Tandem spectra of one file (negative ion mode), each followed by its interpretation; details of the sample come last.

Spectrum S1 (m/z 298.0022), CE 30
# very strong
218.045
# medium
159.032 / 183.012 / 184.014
Formula candidates: C11H10NO5P2- 0.09. Precursor loses SO3 to 218.045. The spectrum may be mixed. Retention time: 0.5 min.

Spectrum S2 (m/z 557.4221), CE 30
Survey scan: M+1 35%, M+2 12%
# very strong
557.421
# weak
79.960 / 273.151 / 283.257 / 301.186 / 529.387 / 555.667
Ion formula probably C35H57O5-. Another ion of the same compound would help confirm this. Retention time: 0.5 min.

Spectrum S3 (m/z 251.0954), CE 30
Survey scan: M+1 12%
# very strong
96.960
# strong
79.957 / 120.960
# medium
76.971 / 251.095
Ion C10H19O5S-, likely [M-H]- of C10H20O5S; structure open. Likely class: Organic sulfonic acids and derivatives. This scan alone may not settle the call. Retention time: 0.5 min.
Peak assignments: 76.971 = CHO2S- | 96.960 = HO4S- | 120.960 = C2HO4S- | 251.095 = precursor
Candidates for C10H20O5S [M-H]-, with the chance of each: 2-octoxy-2-oxoethanesulfonic acid, CCCCCCCCOC(=O)CS(=O)(=O)O (0.42) | 2-(6-methylheptoxy)-2-oxoethanesulfonic acid, CC(C)CCCCCOC(=O)CS(=O)(=O)O (0.05) | CCCCC(CC)COC(=O)CS(=O)(=O)O (in silico) (0.05) | other (0.48)

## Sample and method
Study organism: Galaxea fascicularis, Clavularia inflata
Mass spectrometer: ABI Sciex 6600 TripleTOF
Sample: method: HILIC, negative mode; time: 72 h; material: whole coral holobiont; treatment: heat stress (33 °C); chromatography: HILIC; ACQUITY UPLC BEH Amide (100 x 2.1mm,1.7um)
Dataset: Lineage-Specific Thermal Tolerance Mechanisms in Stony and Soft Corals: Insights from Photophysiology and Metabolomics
